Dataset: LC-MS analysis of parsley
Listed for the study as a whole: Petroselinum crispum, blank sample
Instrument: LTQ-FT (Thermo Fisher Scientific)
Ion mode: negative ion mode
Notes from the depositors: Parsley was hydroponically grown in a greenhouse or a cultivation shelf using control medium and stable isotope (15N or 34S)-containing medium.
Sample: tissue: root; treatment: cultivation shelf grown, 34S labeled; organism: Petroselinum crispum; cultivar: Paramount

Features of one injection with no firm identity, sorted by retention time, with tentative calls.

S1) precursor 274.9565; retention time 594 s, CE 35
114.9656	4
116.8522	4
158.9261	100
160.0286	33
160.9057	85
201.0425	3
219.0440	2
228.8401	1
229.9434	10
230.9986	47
Likely inorganic or metal-containing ion. (p = 0.65)

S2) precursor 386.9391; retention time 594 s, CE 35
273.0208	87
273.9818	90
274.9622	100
Likely inorganic or metal-containing ion. This scan alone may not settle the call. (p = 0.78)

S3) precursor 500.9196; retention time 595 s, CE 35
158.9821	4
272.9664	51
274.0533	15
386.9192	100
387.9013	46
Likely inorganic or metal-containing ion. (p = 0.80)
